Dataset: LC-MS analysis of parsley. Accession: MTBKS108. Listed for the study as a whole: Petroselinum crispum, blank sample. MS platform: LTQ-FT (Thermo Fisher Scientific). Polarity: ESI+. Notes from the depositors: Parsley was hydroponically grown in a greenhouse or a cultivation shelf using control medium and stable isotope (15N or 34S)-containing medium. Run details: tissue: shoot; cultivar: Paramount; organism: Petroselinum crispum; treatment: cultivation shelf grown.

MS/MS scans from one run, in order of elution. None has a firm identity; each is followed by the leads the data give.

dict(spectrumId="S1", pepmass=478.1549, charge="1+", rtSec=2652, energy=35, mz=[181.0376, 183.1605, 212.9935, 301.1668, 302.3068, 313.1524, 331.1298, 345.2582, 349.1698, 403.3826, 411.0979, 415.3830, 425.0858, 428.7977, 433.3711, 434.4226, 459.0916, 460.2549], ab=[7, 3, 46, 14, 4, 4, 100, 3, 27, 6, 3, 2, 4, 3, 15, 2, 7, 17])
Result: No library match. Tentative formulas, best first: C23H28NO8S+ 0.12.

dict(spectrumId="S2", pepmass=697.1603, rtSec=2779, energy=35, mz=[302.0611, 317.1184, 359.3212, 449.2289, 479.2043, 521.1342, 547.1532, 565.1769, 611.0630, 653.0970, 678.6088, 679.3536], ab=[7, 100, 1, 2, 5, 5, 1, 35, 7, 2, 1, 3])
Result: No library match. Tentative formulas, best first: C24H34N4O18P+ 0.20.

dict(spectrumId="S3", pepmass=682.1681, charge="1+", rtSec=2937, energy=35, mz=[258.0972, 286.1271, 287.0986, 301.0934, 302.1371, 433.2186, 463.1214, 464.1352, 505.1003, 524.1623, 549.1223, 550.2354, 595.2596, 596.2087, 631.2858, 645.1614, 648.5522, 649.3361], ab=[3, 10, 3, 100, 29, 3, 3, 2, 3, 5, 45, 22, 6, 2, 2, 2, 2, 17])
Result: Tentative composition C30H33O18+. The selected precursor is its M+1 isotope peak.

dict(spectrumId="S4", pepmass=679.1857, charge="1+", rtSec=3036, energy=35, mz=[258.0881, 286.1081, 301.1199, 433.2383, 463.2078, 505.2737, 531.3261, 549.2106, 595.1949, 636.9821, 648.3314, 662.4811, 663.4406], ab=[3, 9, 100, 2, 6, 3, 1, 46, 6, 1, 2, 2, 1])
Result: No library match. Tentative formulas, best first: C36H31N4O8S+ 0.09.

dict(spectrumId="S5", pepmass=779.2009, charge="1+", rtSec=3061, energy=35, mz=[271.0803, 313.2482, 433.1985, 475.2542, 501.1422, 513.3597, 519.1528, 531.3997, 693.2357, 743.2940, 760.3710, 761.2438], ab=[90, 2, 10, 5, 3, 2, 100, 4, 5, 1, 3, 4], label=["C12H15O7+", "", "C25H30NaO5+", "", "", "", "", "", "", "", "", ""])
Result: Tentative composition C33H40NaO20+.

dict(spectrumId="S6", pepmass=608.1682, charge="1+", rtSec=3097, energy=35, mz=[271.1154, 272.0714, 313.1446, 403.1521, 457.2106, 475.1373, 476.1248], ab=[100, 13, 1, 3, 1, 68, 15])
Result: Tentative composition C28H31O15+. The selected precursor is its M+1 isotope peak.

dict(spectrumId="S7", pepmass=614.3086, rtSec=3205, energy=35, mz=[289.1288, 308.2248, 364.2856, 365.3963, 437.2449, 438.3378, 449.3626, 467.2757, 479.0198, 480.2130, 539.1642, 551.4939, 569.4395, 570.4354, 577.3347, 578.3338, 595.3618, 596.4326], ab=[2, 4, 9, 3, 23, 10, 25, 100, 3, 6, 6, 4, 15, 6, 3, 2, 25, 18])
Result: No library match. Tentative formulas, best first: C30H49NO10P+ 0.46; C32H49KNO8+ 0.09. The spectrum may be mixed.

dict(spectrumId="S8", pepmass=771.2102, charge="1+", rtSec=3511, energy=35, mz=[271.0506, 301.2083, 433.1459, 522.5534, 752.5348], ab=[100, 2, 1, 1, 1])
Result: Tentative composition C37H39O18+. A better scan would help confirm this. Some main peaks are unassigned, so the spectrum may be mixed.

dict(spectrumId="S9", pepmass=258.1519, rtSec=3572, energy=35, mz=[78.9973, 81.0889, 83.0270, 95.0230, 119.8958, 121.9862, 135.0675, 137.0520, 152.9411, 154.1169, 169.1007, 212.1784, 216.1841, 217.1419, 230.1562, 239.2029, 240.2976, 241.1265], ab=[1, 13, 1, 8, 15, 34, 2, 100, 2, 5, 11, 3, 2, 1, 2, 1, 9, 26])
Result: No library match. No confident formula. Mass differences fit NH3 to 241.1265.

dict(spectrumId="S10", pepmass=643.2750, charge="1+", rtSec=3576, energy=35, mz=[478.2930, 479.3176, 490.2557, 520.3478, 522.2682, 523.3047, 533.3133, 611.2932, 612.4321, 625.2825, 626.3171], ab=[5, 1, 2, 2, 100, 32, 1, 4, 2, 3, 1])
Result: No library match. Tentative formulas, best first: C26H49N2O12P2+ 0.09.

dict(spectrumId="S11", pepmass=324.2066, rtSec=3579, energy=35, mz=[212.1429, 268.1573, 306.1344], ab=[3, 100, 2], label=["", "C17H20N2O+•", ""])
Result: Tentative composition C20H26N3O+.

dict(spectrumId="S12", pepmass=295.2265, rtSec=3687, energy=35, mz=[149.1068, 151.0652, 161.0928, 165.0667, 171.1216, 179.1576, 193.1116, 231.2757, 235.1529, 241.1800, 249.1959, 259.1716, 267.1624, 277.2153], ab=[2, 2, 1, 2, 2, 2, 1, 2, 1, 2, 2, 6, 2, 100], label=["", "", "", "", "", "", "", "", "", "", "", "", "", "C18H29O2+ loss of H2O"])
Result: C18H31O3+; most likely C18H30O3 as [M+H]+. No structure assigned.

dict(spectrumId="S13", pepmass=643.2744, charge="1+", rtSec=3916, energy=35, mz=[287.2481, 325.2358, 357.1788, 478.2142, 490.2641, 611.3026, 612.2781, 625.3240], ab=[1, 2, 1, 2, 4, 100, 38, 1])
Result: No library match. Tentative formulas, best first: C36H40FN4O4S+ 0.24.

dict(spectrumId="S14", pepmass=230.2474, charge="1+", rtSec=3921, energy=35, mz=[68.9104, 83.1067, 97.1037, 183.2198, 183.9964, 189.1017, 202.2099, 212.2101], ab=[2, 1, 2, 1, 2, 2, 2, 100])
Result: Tentative composition C14H32NO+. Some main peaks are unassigned, so the spectrum may be mixed.

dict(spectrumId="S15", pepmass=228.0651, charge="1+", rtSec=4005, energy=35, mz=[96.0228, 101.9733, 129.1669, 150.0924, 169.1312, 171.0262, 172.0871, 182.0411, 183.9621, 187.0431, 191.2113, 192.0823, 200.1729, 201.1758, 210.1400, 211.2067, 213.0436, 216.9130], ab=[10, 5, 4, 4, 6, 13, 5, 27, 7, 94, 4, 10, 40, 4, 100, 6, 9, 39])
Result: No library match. No confident formula. Mass differences fit C5H8O4 to 96.0228.

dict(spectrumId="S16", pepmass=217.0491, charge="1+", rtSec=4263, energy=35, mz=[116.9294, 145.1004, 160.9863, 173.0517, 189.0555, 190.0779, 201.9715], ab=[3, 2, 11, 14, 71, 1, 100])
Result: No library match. No confident formula. Mass differences fit CO to 189.0555. The spectrum may be mixed.

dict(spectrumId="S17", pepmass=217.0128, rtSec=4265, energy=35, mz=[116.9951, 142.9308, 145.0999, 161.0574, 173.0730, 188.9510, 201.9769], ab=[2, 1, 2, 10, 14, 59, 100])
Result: Reads as inorganic or metal-containing ion. The spectrum may be mixed.

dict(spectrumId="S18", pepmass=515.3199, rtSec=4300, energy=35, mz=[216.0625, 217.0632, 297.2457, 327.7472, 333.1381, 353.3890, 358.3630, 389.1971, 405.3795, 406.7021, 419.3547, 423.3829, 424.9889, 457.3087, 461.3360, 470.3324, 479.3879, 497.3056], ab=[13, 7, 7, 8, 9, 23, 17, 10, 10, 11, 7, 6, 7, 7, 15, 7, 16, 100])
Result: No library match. Tentative formulas, best first: C32H40FN4O+ 0.68. If right, neutral C32H39FN4O, [M+H]+. Assuming C32H40FN4O+: peaks explained: 497.3056 C32H38FN4+, 297.2457 C16H30FN4+.

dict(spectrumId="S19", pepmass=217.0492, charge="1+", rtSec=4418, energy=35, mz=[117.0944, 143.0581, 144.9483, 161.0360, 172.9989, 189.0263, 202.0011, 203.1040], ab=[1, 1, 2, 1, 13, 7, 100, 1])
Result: Tentative composition C12H9O4+. A better scan would help confirm this. Some main peaks are unassigned, so the spectrum may be mixed.

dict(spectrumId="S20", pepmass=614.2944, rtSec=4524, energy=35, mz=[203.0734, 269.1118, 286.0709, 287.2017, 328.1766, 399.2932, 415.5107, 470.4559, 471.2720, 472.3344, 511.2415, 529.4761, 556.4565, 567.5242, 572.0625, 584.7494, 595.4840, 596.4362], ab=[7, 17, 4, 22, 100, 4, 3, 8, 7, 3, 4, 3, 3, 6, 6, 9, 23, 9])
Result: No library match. Tentative formulas, best first: C31H45NNaO10+ 0.08. The spectrum may be mixed.

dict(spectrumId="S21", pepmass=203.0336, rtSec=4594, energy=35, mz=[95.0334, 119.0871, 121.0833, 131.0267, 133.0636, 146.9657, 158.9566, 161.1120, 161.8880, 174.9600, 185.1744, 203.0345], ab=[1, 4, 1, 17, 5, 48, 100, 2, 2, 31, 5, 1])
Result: Tentative composition C11H7O4+. Possibly formed in the source. Some main peaks are unassigned, so the spectrum may be mixed.

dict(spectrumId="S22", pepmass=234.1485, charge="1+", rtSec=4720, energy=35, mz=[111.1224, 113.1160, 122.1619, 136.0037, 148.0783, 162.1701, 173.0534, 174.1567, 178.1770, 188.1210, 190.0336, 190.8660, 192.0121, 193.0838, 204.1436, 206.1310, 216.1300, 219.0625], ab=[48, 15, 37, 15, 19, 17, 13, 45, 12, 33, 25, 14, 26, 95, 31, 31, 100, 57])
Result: Tentative composition C14H20NO2+. Some main peaks are unassigned, so the spectrum may be mixed.

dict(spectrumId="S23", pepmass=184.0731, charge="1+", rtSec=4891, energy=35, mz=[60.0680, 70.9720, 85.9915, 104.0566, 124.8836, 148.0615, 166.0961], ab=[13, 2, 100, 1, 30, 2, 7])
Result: Tentative composition C5H15NO4P+. Possibly formed in the source. The spectrum may be mixed.

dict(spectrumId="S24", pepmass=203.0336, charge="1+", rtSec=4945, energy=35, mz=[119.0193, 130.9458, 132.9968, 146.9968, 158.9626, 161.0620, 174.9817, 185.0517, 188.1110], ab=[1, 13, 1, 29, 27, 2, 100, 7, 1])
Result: Reads as inorganic or metal-containing ion.

dict(spectrumId="S25", pepmass=558.2943, charge="1+", rtSec=4985, energy=35, mz=[184.9844, 201.0427, 201.8625, 311.2412, 331.2264, 369.3729, 425.6939, 441.9070, 468.0083, 483.3632, 487.5908, 499.2603, 511.8486, 539.4351, 540.5618, 541.4010, 542.2435, 548.5580], ab=[6, 44, 3, 4, 3, 3, 3, 5, 4, 4, 7, 100, 3, 5, 6, 5, 3, 3], label=["", "", "", "", "", "", "", "", "", "", "", "C24H45KO6P+ loss of C2H5NO", "", "", "", "", "", ""])
Result: Tentative composition C26H50KNO7P+. This ion alone may not settle the call.
